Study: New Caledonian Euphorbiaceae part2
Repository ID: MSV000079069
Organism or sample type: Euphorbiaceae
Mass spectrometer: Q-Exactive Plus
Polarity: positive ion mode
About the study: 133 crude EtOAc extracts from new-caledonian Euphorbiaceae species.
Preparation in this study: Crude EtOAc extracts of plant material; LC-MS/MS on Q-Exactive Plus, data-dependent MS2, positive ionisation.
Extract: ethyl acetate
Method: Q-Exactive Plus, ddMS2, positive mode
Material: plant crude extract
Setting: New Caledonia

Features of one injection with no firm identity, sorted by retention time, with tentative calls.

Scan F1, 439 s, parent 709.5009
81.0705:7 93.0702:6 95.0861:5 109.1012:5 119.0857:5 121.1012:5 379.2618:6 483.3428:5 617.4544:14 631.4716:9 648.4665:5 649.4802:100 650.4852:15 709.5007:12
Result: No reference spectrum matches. No confident formula. Fragments with one fitting formula: 93.0702 C7H9+, 81.0705 C6H9+.

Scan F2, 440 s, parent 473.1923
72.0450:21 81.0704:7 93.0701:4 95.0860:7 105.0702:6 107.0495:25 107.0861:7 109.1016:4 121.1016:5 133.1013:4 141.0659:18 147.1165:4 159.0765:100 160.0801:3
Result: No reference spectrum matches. No confident formula. Fragments with one fitting formula: 159.0765 C6H11N2O3+, 141.0659 C6H9N2O2+, 107.0861 C8H11+, 107.0495 C7H7O+, 105.0702 C8H9+, 95.0860 C7H11+, 81.0704 C6H9+, 72.0450 C3H6NO+.

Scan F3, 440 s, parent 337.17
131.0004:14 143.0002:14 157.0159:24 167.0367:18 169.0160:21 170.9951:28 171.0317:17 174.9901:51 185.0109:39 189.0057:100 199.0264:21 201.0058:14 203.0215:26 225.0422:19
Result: Likely nickel adduct ion: NiC15H35O2S+.

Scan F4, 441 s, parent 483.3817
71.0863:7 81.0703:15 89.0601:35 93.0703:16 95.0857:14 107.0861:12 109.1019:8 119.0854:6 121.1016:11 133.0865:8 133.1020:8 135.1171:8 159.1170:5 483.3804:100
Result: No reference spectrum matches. No confident formula. Fragments with one fitting formula: 159.1170 C12H15+, 119.0854 C9H11+, 109.1019 C8H13+, 107.0861 C8H11+, 95.0857 C7H11+, 93.0703 C7H9+, 89.0601 C4H9O2+, 81.0703 C6H9+, 71.0863 C5H11+.

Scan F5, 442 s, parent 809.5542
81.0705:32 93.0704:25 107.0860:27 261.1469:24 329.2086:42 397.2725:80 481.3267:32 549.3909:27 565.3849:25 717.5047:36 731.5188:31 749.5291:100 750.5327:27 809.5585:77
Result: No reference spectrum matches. No confident formula. Fragments with one fitting formula: 107.0860 C8H11+, 93.0704 C7H9+, 81.0705 C6H9+.

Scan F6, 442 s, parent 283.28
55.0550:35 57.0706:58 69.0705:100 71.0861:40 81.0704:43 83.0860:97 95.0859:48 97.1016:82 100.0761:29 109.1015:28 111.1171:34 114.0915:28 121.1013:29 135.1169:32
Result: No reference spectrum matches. No confident formula. Fragments with one fitting formula: 83.0860 C6H11+, 81.0704 C6H9+, 71.0861 C5H11+, 69.0705 C5H9+, 57.0706 C4H9+, 55.0550 C4H7+.

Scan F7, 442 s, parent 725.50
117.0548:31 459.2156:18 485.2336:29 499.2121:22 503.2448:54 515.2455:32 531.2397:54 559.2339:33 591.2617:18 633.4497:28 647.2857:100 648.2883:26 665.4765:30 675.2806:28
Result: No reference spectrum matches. No confident formula. Fragments with one fitting formula: 117.0548 C5H9O3+.

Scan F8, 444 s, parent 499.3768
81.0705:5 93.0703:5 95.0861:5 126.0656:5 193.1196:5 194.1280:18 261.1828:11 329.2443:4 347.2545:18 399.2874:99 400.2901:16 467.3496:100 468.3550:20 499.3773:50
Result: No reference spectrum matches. No confident formula. Fragments with one fitting formula: 95.0861 C7H11+, 93.0703 C7H9+, 81.0705 C6H9+.

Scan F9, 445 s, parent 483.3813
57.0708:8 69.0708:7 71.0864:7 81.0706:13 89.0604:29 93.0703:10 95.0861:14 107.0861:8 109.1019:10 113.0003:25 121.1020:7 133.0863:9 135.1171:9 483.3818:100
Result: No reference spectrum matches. No confident formula. Fragments with one fitting formula: 109.1019 C8H13+, 107.0861 C8H11+, 95.0861 C7H11+, 93.0703 C7H9+, 89.0604 C4H9O2+, 81.0706 C6H9+, 71.0864 C5H11+.

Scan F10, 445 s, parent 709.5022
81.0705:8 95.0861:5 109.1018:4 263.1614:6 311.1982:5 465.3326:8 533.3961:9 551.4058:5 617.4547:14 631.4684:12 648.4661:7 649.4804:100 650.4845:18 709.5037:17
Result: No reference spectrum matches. No confident formula. Fragments with one fitting formula: 95.0861 C7H11+, 81.0705 C6H9+.

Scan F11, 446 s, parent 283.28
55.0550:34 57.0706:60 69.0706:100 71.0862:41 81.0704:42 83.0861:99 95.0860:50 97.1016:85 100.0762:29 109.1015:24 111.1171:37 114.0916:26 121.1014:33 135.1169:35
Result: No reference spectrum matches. No confident formula. Fragments with one fitting formula: 83.0861 C6H11+, 81.0704 C6H9+, 71.0862 C5H11+, 69.0706 C5H9+, 57.0706 C4H9+, 55.0550 C4H7+.

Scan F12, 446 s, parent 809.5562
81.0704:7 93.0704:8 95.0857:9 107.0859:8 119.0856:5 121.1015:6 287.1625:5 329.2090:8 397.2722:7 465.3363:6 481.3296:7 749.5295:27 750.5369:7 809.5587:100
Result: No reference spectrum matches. No confident formula. Fragments with one fitting formula: 119.0856 C9H11+, 107.0859 C8H11+, 95.0857 C7H11+, 93.0704 C7H9+, 81.0704 C6H9+.

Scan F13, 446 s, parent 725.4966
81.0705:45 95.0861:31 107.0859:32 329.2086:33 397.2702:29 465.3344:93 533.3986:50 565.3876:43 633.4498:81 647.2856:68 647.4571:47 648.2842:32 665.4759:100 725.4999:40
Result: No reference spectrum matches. No confident formula. Fragments with one fitting formula: 107.0859 C8H11+, 95.0861 C7H11+, 81.0705 C6H9+.

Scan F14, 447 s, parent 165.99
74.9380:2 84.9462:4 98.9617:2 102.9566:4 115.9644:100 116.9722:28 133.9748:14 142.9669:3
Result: Reads as inorganic or metal-containing ion.

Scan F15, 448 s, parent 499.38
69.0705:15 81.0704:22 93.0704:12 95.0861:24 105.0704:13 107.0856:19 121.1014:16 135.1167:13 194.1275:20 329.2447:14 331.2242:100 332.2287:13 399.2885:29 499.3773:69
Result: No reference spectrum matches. No confident formula. Fragments with one fitting formula: 107.0856 C8H11+, 105.0704 C8H9+, 95.0861 C7H11+, 93.0704 C7H9+, 81.0704 C6H9+, 69.0705 C5H9+.

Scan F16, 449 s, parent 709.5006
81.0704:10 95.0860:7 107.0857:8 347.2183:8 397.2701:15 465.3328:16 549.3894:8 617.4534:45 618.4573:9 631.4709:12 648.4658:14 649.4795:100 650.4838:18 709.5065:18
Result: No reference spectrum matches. No confident formula. Fragments with one fitting formula: 107.0857 C8H11+, 95.0860 C7H11+, 81.0704 C6H9+.

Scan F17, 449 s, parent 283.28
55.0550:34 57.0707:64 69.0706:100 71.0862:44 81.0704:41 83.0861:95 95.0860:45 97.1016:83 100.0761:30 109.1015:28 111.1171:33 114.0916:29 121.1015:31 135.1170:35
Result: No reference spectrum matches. No confident formula. Fragments with one fitting formula: 83.0861 C6H11+, 81.0704 C6H9+, 71.0862 C5H11+, 69.0706 C5H9+, 57.0707 C4H9+, 55.0550 C4H7+.

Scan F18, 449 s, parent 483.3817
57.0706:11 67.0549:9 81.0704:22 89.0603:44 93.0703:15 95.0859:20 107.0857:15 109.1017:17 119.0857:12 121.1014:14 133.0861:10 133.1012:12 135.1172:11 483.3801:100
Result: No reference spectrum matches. No confident formula. Fragments with one fitting formula: 119.0857 C9H11+, 109.1017 C8H13+, 107.0857 C8H11+, 95.0859 C7H11+, 93.0703 C7H9+, 89.0603 C4H9O2+, 81.0704 C6H9+, 67.0549 C5H7+, 57.0706 C4H9+.

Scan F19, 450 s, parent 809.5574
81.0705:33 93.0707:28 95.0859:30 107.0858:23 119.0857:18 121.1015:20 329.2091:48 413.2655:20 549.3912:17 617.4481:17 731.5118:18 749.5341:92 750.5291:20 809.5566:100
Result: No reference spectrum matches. No confident formula. Fragments with one fitting formula: 119.0857 C9H11+, 107.0858 C8H11+, 95.0859 C7H11+, 93.0707 C7H9+, 81.0705 C6H9+.

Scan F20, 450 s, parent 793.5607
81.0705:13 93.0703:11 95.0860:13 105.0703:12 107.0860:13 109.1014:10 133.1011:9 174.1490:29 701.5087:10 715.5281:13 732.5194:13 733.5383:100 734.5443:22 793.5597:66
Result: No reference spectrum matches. No confident formula. Fragments with one fitting formula: 109.1014 C8H13+, 107.0860 C8H11+, 105.0703 C8H9+, 95.0860 C7H11+, 93.0703 C7H9+, 81.0705 C6H9+.

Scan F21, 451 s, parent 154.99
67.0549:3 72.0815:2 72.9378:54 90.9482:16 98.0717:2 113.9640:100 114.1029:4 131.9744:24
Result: Reads as inorganic or metal-containing ion.

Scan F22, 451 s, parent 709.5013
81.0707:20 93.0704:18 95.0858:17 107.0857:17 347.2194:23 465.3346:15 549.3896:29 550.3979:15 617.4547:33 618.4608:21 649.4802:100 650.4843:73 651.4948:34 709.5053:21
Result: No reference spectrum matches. No confident formula. Fragments with one fitting formula: 107.0857 C8H11+, 95.0858 C7H11+, 93.0704 C7H9+, 81.0707 C6H9+.

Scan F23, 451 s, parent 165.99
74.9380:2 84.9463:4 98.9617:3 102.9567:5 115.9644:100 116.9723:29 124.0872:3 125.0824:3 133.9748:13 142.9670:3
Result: Reads as inorganic or metal-containing ion.

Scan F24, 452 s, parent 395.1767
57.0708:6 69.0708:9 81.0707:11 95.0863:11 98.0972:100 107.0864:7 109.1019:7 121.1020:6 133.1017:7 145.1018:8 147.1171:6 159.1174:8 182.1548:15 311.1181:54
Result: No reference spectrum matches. No confident formula. Fragments with one fitting formula: 159.1174 C12H15+, 145.1018 C11H13+, 109.1019 C8H13+, 107.0864 C8H11+, 98.0972 C6H12N+, 95.0863 C7H11+, 81.0707 C6H9+.

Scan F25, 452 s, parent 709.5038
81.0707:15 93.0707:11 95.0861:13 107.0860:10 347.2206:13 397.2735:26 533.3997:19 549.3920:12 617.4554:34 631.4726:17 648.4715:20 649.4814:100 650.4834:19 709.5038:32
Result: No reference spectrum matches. No confident formula. Fragments with one fitting formula: 107.0860 C8H11+, 95.0861 C7H11+, 93.0707 C7H9+, 81.0707 C6H9+.

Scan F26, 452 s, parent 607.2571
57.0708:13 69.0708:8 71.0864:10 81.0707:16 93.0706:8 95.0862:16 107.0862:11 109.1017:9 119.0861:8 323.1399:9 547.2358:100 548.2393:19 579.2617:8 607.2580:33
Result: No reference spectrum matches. No confident formula. Fragments with one fitting formula: 119.0861 C9H11+, 109.1017 C8H13+, 107.0862 C8H11+, 95.0862 C7H11+, 93.0706 C7H9+, 81.0707 C6H9+, 71.0864 C5H11+.

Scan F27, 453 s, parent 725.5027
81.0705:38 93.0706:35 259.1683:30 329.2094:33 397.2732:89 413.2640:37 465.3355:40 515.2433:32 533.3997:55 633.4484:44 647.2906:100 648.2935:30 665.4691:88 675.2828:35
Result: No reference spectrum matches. No confident formula. Fragments with one fitting formula: 93.0706 C7H9+, 81.0705 C6H9+.

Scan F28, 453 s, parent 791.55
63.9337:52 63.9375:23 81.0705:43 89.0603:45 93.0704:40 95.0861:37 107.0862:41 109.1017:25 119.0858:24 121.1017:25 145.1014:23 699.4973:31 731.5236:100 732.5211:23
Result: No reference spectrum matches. No confident formula. Fragments with one fitting formula: 145.1014 C11H13+, 119.0858 C9H11+, 109.1017 C8H13+, 107.0862 C8H11+, 95.0861 C7H11+, 93.0704 C7H9+, 89.0603 C4H9O2+, 81.0705 C6H9+.

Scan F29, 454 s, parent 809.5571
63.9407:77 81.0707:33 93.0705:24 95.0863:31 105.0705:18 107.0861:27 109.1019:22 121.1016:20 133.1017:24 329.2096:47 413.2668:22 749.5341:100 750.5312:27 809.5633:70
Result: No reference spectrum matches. No confident formula. Fragments with one fitting formula: 109.1019 C8H13+, 107.0861 C8H11+, 105.0705 C8H9+, 95.0863 C7H11+, 93.0705 C7H9+, 81.0707 C6H9+.
